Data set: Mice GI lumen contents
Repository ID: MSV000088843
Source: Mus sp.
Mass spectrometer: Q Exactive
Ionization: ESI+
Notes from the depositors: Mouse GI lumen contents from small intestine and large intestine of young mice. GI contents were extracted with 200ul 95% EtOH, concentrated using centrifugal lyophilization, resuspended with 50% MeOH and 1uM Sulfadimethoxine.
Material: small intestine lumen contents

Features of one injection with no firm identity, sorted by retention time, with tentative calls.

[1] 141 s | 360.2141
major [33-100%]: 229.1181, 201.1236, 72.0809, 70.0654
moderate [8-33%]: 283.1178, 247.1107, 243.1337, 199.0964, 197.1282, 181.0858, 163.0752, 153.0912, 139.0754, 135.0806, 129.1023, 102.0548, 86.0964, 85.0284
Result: Best ion formula, uncertain: C16H30N3O6+. A better scan would help confirm this.
Peak formulas, by exact mass: m/z 70.0654 C4H8N+; m/z 72.0809 C4H10N+; m/z 85.0284 C4H5O2+; m/z 86.0964 C5H12N+; m/z 102.0548 C4H8NO2+; m/z 129.1023 C6H13N2O+; m/z 135.0806 C9H11O+; m/z 139.0754 C8H11O2+; m/z 153.0912 C9H13O2+; m/z 163.0752 C10H11O2+; m/z 181.0858 C10H13O3+; m/z 197.1282 C10H17N2O2+; m/z 199.0964 C10H15O4+; m/z 201.1236 C9H17N2O3+; m/z 229.1181 C10H17N2O4+; m/z 243.1337 C11H19N2O4+

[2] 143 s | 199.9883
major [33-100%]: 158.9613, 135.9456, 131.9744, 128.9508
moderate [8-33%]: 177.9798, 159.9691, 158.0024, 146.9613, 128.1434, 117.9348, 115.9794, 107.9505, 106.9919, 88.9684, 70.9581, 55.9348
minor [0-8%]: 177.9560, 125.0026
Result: Reads as inorganic or metal-containing ion.

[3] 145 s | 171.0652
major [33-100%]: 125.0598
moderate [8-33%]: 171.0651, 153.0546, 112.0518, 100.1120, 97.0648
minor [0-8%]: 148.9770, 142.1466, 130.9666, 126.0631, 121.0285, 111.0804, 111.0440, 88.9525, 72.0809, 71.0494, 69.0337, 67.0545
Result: [M+H]+ of C8H10O4; a weak lead is Penicillic acid, C=C(C)C(=O)C(=CC(=O)O)OC or something close to it.
Chance of each structure for C8H10O4 [M+H]+: Penicillic acid, C=C(C)C(=O)C(=CC(=O)O)OC: 36%; 5-hydroxy-4-methoxy-5-prop-1-en-2-ylfuran-2-one, C=C(C)C1(O)OC(=O)C=C1OC: 10%; 2-methoxy-4-methyl-3-oxocyclopentene-1-carboxylic acid, COC1=C(C(=O)O)CC(C)C1=O: 5%; Aspersclerotiorone G, C=C(OC)C1(O)OC(=O)C=C1C: 4%; none of these: 45%
Peak formulas, by exact mass: m/z 97.0648 C6H9O+ loss of C2H2O3; m/z 111.0440 C6H7O2+ loss of C2H4O2; m/z 125.0598 C7H9O2+ loss of CH2O2; m/z 153.0546 C8H9O3+ loss of H2O; m/z 171.0651 C8H11O4+ (precursor)
